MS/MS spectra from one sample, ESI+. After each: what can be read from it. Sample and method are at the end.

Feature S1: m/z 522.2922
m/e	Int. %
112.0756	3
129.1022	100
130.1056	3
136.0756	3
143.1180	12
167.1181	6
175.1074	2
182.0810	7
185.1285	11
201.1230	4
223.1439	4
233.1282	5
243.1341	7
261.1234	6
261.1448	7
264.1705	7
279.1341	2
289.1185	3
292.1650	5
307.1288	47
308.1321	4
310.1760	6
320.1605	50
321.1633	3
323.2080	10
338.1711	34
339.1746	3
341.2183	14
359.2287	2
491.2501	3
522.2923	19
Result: C25H40N5O7+; most likely C25H39N5O7 as [M+H]+. No structure assigned. Retention 1.4 min.
Peak formulas, by exact mass: 522.2923 = precursor; 341.2183 = C16H29N4O4+; 338.1711 = C16H24N3O5+; 323.2080 = C16H27N4O3+; 320.1605 = C16H22N3O4+; 310.1760 = C15H24N3O4+; 307.1288 = C15H19N2O5+; 292.1650 = C15H22N3O3+; 264.1705 = C14H22N3O2+; 261.1448 = C11H21N2O5+; 261.1234 = C14H17N2O3+; 243.1341 = C11H19N2O4+; 233.1282 = C13H17N2O2+; 185.1285 = C9H17N2O2+; 182.0810 = C9H12NO3+; 167.1181 = C9H15N2O+; 143.1180 = C7H15N2O+; 129.1022 = C6H13N2O+

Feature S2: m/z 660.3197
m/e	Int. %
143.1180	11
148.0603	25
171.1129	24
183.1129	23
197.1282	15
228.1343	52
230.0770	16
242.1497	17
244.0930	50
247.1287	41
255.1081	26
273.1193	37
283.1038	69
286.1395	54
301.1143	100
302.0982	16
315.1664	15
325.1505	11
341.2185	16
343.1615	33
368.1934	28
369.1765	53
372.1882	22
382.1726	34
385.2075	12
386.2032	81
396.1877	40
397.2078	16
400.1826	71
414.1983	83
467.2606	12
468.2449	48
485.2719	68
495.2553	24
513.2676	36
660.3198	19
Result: By mass alone: 171.1129 C8H15N2O2+, 143.1180 C7H15N2O+. Retention 1.7 min.

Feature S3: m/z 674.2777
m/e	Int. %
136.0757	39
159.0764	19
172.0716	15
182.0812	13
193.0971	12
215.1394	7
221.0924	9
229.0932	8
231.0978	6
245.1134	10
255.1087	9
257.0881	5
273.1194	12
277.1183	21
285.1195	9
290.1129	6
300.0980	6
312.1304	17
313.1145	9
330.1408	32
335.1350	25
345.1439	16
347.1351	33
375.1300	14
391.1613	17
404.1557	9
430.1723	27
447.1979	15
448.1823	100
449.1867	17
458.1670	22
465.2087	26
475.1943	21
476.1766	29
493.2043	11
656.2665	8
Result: Ion formula probably C30H40N7O11+. Retention 1.8 min.
Peak formulas, by exact mass: 656.2665 = C30H38N7O10+ loss of H2O; 493.2043 = C21H29N6O8+; 476.1766 = C21H26N5O8+; 345.1439 = C18H21N2O5+; 290.1129 = C14H16N3O4+; 285.1195 = C11H17N4O5+; 257.0881 = C9H13N4O5+; 255.1087 = C10H15N4O4+; 229.0932 = C8H13N4O4+; 221.0924 = C11H13N2O3+; 215.1394 = C10H19N2O3+; 193.0971 = C10H13N2O2+; 182.0812 = C9H12NO3+; 172.0716 = C6H10N3O3+; 159.0764 = C6H11N2O3+; 136.0757 = C8H10NO+

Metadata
Organism or sample type: Streptomyces sp.
MS platform: Q Exactive
Preparation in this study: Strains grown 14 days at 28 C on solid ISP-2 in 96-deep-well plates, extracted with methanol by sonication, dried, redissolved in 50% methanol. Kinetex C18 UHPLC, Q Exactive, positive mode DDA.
This injection: method: C18 reversed phase, positive mode DDA, Q Exactive; time: 14 days; material: culture extract; extract: methanol; medium: ISP-2 agar
Study: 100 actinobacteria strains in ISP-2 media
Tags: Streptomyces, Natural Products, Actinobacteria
